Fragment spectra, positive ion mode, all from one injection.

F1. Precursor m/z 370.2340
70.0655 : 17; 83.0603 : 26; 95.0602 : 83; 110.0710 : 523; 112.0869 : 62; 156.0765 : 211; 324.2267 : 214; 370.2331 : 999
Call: Best ion formula, uncertain: C18H32N3O5+. Confidence 0.84. Eluted at 2.6 min.
Peak assignments: 83.0603 = C4H7N2+; 95.0602 = C5H7N2+; 110.0710 = C5H8N3+; 112.0869 = C5H10N3+; 156.0765 = C6H10N3O2+; 324.2267 = C17H30N3O3+ (CH2O2 lost); 370.2331 = precursor

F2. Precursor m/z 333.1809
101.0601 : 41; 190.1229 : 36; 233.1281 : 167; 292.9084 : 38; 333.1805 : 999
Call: Best ion formula, uncertain: C18H25N2O4+. Confidence 0.64. Eluted at 2.6 min.
Peak assignments: 101.0601 = C5H9O2+; 190.1229 = C12H16NO+ (C6H9NO3 lost); 233.1281 = C13H17N2O2+ (C5H8O2 lost); 333.1805 = precursor

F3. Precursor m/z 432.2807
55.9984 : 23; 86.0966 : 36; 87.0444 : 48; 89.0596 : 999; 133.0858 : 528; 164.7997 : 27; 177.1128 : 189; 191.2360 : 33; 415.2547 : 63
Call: Likely Nonaethylene glycol, OCCOCCOCCOCCOCCOCCOCCOCCOCCO (C18H38O10, [M+NH4]+). Likely class: Organooxygen compounds. Confidence 0.87. Eluted at 2.6 min.
Ranked candidates for C18H38O10 [M+NH4]+: Nonaethylene glycol, OCCOCCOCCOCCOCCOCCOCCOCCOCCO, p=0.87; something else, p=0.13
Peak assignments: 87.0444 = C4H7O2+; 89.0596 = C4H9O2+; 133.0858 = C6H13O3+; 177.1128 = C8H17O4+; 415.2547 = C18H39O10+ (NH3 lost)

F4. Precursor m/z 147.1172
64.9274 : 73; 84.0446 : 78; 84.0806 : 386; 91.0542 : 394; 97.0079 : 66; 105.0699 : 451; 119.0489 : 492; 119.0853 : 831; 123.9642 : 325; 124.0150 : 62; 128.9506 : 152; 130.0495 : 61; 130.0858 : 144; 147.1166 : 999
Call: Neutral losses: C2H4 to 119.0853, C3H6 to 105.0699, C4H8 to 91.0542. Small ions: 119.0853 C9H11+, 105.0699 C8H9+, 91.0542 C7H7+. Commonly read as 91.0542 (benzyl or tropylium), though other structures fit. Eluted at 2.6 min.

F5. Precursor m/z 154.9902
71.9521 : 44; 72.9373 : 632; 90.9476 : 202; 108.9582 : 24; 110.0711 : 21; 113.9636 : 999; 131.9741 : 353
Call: Likely inorganic or metal-containing ion. Confidence 0.80. Eluted at 2.7 min.

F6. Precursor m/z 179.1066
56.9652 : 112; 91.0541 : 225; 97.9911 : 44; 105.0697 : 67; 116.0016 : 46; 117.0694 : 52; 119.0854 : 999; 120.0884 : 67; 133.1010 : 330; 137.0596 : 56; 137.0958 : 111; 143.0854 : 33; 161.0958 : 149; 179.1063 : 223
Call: Ion C11H15O2+, likely [M+H]+ of C11H14O2; structure open. Confidence 0.78. Eluted at 2.7 min.
Peak assignments: 91.0541 = C7H7+ (C4H8O2 lost); 105.0697 = C8H9+ (C3H6O2 lost); 117.0694 = C9H9+ (C2H6O2 lost); 119.0854 = C9H11+ (C2H4O2 lost); 133.1010 = C10H13+ (CH2O2 lost); 137.0596 = C8H9O2+ (C3H6 lost); 137.0958 = C9H13O+ (C2H2O lost); 161.0958 = C11H13O+ (H2O lost); 179.1063 = precursor

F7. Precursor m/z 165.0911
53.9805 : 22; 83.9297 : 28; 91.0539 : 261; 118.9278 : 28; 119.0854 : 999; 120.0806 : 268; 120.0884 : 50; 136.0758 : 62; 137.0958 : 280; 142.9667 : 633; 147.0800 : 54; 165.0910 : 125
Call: Neutral losses: CO to 137.0958, CH2O2 to 119.0854. Small ions: 137.0958 C9H13O+, 136.0758 C8H10NO+, 120.0806 C8H10N+, 119.0854 C9H11+, 91.0539 C7H7+. Commonly read as 120.0806 (phenylalanine immonium), 91.0539 (benzyl or tropylium), though other structures fit. Eluted at 2.7 min.

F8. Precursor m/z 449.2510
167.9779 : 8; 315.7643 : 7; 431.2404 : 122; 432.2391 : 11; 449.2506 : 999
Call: Best ion formula, uncertain: C23H38NaO7+. Confidence 0.84. Eluted at 2.8 min.
Peak assignments: 431.2404 = C23H36NaO6+ (H2O lost); 449.2506 = precursor

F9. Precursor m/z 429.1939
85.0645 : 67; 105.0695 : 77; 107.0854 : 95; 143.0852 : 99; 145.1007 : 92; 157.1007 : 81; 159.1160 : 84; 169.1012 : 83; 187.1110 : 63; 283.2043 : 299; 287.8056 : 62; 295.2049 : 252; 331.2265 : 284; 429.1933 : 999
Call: Small ions: 169.1012 C13H13+, 159.1160 C12H15+, 157.1007 C12H13+, 145.1007 C11H13+, 143.0852 C11H11+, 107.0854 C8H11+, 105.0695 C8H9+, 85.0645 C5H9O+. Eluted at 2.8 min.

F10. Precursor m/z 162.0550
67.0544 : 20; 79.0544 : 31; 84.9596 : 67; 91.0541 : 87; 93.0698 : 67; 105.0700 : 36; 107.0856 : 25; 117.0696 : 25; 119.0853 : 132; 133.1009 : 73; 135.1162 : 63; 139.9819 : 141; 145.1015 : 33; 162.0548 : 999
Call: Best ion formula, uncertain: C9H8NO2+. A better scan would help confirm this. Eluted at 2.8 min.

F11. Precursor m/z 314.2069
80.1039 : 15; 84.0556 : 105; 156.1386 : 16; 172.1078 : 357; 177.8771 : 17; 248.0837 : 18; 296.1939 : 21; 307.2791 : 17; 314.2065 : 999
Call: Ion C15H28N3O4+, likely [M+H]+ of C15H27N3O4; structure open. Confidence 0.72. Eluted at 2.8 min.
Ranked candidates for C15H27N3O4 [M+H]+: CC(C)=CCCC(C(=O)O)C1CN(CC(O)CCO)C(=N)N1, p=0.45; CC(C)CC1CC(C(=O)O)C2CN(CC(O)CCO)C(=N)N12 (in silico), p=0.03; something else, p=0.52
Peak assignments: 84.0556 = C3H6N3+; 156.1386 = C9H18NO+ (C6H10N2O3 lost); 172.1078 = C7H14N3O2+ (C8H14O2 lost); 314.2065 = precursor

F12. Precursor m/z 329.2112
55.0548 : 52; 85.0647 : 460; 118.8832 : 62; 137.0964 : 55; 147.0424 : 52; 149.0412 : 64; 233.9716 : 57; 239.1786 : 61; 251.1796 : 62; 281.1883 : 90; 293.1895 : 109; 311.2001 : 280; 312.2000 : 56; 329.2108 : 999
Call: Ion C21H29O3+, likely [M+H]+ of C21H28O3; structure open. Confidence 0.72. Eluted at 2.8 min.
Ranked candidates for C21H28O3 [M+H]+: 11-Ketoprogesterone, CC(=O)C1CCC2C3CCC4=CC(=O)CCC4(C)C3C(=O)CC12C, p=0.23; CC(=O)C1CCC2C3CC4OCC5(CCC(=O)C=C45)C3CCC12C, p=0.14; 6-Ketoprogesterone, CC(=O)C1CCC2C3CC(=O)C4=CC(=O)CCC4(C)C3CCC12C, p=0.09; CC(=O)C1CCC2C3CCC4=CC(=O)CCC45COC(CC12C)C35, p=0.08; CC(=O)C1CCC2C3CC=C4CC(=O)CC5OC(CC12C)C3C45C, p=0.05; something else, p=0.41
Peak assignments: 55.0548 = C4H7+; 85.0647 = C5H9O+; 137.0964 = C9H13O+ (C12H16O2 lost); 239.1786 = C18H23+ (C3H6O3 lost); 251.1796 = C19H23+ (C2H6O3 lost); 293.1895 = C21H25O+ (2 H2O lost); 311.2001 = C21H27O2+ (H2O lost); 329.2108 = precursor

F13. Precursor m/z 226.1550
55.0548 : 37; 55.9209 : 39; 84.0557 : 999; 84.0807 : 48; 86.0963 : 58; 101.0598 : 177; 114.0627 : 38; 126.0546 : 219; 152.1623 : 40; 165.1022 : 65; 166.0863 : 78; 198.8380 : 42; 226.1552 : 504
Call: Best ion formula, uncertain: C11H20N3O2+. This ion alone may not settle the call. Confidence 0.57. Eluted at 2.8 min.
Peak assignments: 84.0557 = C3H6N3+ (C8H14O2 lost); 84.0807 = C5H10N+ (C6H10N2O2 lost); 86.0963 = C5H12N+ (C6H8N2O2 lost); 101.0598 = C5H9O2+ (C6H11N3 lost); 126.0546 = C6H8NO2+ (C5H12N2 lost); 165.1022 = C9H13N2O+ (C2H7NO lost); 166.0863 = C9H12NO2+ (C2H8N2 lost); 226.1552 = precursor

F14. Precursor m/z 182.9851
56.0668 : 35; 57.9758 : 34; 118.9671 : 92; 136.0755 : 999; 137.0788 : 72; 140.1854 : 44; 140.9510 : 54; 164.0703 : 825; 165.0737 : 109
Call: Likely inorganic or metal-containing ion. A better scan would help confirm this. Confidence 0.78. Eluted at 2.8 min.

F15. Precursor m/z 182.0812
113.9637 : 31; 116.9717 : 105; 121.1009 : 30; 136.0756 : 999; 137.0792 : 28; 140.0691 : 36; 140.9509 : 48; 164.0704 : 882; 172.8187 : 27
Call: Ion C9H12NO3+, likely [M+H]+ of C9H11NO3; structure open. Confidence 0.88. Eluted at 2.8 min.
Ranked candidates for C9H11NO3 [M+H]+: Tyrosine, NC(Cc1ccc(O)cc1)C(=O)O, p=0.13; something else, p=0.87
Peak assignments: 136.0756 = C8H10NO+ (CH2O2 lost); 164.0704 = C9H10NO2+ (H2O lost)

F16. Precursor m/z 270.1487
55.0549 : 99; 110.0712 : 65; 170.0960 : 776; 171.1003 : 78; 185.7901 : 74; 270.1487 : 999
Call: Ion C17H20NO2+, likely [M+H]+ of C17H19NO2; structure open. Confidence 0.80. Eluted at 2.8 min.
Ranked candidates for C17H19NO2 [M+H]+: CC1=CC(=O)C(C)(C2=NC(C)(C)CO2)c2ccccc21, p=0.09; Cc1cc(N)cc(-c2ccc3c(c2)OCC(C)CO3)c1, p=0.05; Cc1cc(N)ccc1-c1ccc2c(c1)OCC(C)CO2, p=0.03; something else, p=0.83
Peak assignments: 55.0549 = C4H7+; 170.0960 = C12H12N+ (C5H8O2 lost); 270.1487 = precursor

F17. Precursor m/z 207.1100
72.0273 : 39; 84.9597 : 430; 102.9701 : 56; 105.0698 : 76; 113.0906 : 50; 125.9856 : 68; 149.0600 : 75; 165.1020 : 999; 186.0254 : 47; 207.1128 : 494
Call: Ion C11H15N2O2+, likely [M+H]+ of C11H14N2O2; structure open. Confidence 0.85. Eluted at 2.9 min.
Peak assignments: 105.0698 = C8H9+ (C3H6N2O2 lost); 149.0600 = C9H9O2+ (C2H6N2 lost); 165.1020 = C9H13N2O+ (C2H2O lost); 207.1128 = precursor

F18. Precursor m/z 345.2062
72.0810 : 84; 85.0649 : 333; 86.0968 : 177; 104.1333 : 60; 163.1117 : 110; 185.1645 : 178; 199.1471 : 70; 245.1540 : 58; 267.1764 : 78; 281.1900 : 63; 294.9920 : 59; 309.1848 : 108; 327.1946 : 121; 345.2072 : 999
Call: Neutral losses: H2O to 327.1946, 2 H2O to 309.1848, CH2O2 + H2O to 281.1900. Small ions: 163.1117 C11H15O+, 86.0968 C5H12N+, 85.0649 C5H9O+, 72.0810 C4H10N+. Commonly read as 86.0968 (leucine or isoleucine immonium), though other structures fit. Eluted at 2.9 min.

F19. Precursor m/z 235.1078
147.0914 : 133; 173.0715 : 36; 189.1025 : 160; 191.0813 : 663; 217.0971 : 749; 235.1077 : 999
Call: Tentatively 4-(2-hydroxyethyl)-6,7-dimethyl-1H-quinoxaline-2,3-dione, Cc1cc2[nH]c(=O)c(=O)n(CCO)c2cc1C (C12H14N2O3, [M+H]+). Confidence 0.56. Eluted at 2.9 min.
Ranked candidates for C12H14N2O3 [M+H]+: 4-(2-hydroxyethyl)-6,7-dimethyl-1H-quinoxaline-2,3-dione, Cc1cc2[nH]c(=O)c(=O)n(CCO)c2cc1C, p=0.56; something else, p=0.44
Peak assignments: 147.0914 = C9H11N2+ (C3H4O3 lost); 173.0715 = C10H9N2O+ (C2H6O2 lost); 189.1025 = C11H13N2O+ (CH2O2 lost); 191.0813 = C10H11N2O2+ (C2H4O lost); 217.0971 = C12H13N2O2+ (H2O lost); 235.1077 = precursor

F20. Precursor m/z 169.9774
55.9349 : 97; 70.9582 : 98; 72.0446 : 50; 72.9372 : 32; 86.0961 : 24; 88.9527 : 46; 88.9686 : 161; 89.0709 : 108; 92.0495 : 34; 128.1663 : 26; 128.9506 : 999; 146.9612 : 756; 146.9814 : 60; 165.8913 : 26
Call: Likely inorganic or metal-containing ion. Confidence 0.80. Eluted at 2.9 min.

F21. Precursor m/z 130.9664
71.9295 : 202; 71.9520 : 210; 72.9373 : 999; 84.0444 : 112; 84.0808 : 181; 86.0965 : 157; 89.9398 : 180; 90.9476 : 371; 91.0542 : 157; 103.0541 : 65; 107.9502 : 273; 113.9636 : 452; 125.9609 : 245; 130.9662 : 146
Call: Likely inorganic or metal-containing ion. Confidence 0.80. Eluted at 2.9 min.

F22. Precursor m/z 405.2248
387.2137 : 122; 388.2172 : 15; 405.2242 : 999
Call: Ion C21H34NaO6+, likely [M+Na]+ of C21H34O6; structure open. Confidence 0.98. Eluted at 2.9 min.
Ranked candidates for C21H34O6 [M+Na]+: Sarcostin, CC(O)C1(O)CCC2(O)C3(O)CC=C4CC(O)CCC4(C)C3CC(O)C12C, p=0.16; CC(O)C1(O)CCC2(O)C3CC=C4CC(O)CCC4(C)C3C(O)C2(O)C1C, p=0.03; something else, p=0.81
Peak assignments: 387.2137 = C21H32NaO5+ (H2O lost); 405.2242 = precursor

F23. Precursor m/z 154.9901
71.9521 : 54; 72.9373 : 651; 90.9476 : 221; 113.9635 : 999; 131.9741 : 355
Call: Likely inorganic or metal-containing ion. Confidence 0.80. Eluted at 3.0 min.

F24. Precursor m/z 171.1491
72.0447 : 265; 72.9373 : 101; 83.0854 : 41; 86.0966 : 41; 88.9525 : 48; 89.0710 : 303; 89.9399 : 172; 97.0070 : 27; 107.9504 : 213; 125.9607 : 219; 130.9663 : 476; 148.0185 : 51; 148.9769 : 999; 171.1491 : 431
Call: Best ion formula, uncertain: C9H19N2O+. Much of the strong signal is not assigned to this ion. Eluted at 3.0 min.

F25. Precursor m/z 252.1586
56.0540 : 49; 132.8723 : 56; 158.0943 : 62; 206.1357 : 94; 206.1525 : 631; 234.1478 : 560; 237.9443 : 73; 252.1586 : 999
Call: The ion is C14H22NO3+. A better scan would help confirm this. Eluted at 3.0 min.

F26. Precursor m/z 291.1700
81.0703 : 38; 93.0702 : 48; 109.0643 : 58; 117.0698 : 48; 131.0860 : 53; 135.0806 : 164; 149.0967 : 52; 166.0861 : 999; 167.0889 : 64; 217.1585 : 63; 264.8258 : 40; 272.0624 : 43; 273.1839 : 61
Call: Best ion formula, uncertain: C16H23N2O3+. A better scan would help confirm this. Confidence 0.76. Eluted at 3.0 min.
Peak assignments: 93.0702 = C7H9+ (C9H14N2O3 lost); 109.0643 = C7H9O+ (C9H14N2O2 lost); 117.0698 = C9H9+ (C7H14N2O3 lost); 131.0860 = C10H11+ (C6H12N2O3 lost); 135.0806 = C9H11O+ (C7H12N2O2 lost); 149.0967 = C10H13O+ (C6H10N2O2 lost); 166.0861 = C9H12NO2+ (C7H11NO lost); 217.1585 = C15H21O+ (CH2N2O2 lost)

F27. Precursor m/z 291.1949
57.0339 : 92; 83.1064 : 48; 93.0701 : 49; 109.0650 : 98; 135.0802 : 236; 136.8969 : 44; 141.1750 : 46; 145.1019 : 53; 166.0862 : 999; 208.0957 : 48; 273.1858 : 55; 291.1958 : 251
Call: Best ion formula, uncertain: C18H27O3+. Much of the strong signal is not assigned to this ion. Eluted at 3.1 min.

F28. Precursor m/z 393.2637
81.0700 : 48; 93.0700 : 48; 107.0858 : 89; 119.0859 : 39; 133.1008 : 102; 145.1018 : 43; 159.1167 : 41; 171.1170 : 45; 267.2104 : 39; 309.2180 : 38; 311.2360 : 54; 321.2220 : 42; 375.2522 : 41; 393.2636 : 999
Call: Best ion formula, uncertain: C23H37O5+. Confidence 0.67. Eluted at 3.1 min.
Ranked candidates for C23H36O5 [M+H]+: CC1=C2C(O)C(=O)C3(C)C(C)CC4OCC4(C)C3C(C)C(O)(CC1O)C2(C)C, p=0.06; CC1=C2C(O)C(=O)C3(C)C(O)CC4OCC4(C)C3C(C)C(O)(CC1C)C2(C)C, p=0.06; CC1=C2C(C)C(=O)C3(C)C(C)CC4OCC4(O)C3C(O)C(O)(CC1C)C2(C)C, p=0.03; CC1=C2C(C)C(=O)C3(C)C(O)CC4OCC4(C)C3C(C)C(O)(CC1O)C2(C)C, p=0.03; something else, p=0.82
Peak assignments: 81.0700 = C6H9+; 93.0700 = C7H9+; 107.0858 = C8H11+; 119.0859 = C9H11+; 133.1008 = C10H13+; 145.1018 = C11H13+; 159.1167 = C12H15+; 171.1170 = C13H15+; 267.2104 = C20H27+ (C3H10O5 lost); 311.2360 = C22H31O+ (CH6O4 lost); 321.2220 = C23H29O+ (H8O4 lost); 375.2522 = C23H35O4+ (H2O lost); 393.2636 = precursor

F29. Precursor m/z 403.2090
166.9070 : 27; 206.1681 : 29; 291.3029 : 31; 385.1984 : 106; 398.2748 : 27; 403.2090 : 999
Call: The ion is C21H32NaO6+. Eluted at 3.1 min.

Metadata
Source: Rattus norvegicus
MS platform: Q Exactive
Study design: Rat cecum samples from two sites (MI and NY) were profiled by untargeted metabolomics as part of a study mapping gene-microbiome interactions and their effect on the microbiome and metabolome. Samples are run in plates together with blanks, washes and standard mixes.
Sample: extract: 50% MeOH; method: C18 reverse phase, positive mode, Q Exactive; setting: site MI; material: cecum
Dataset: CMI - SEED - Cecum Metabolomics
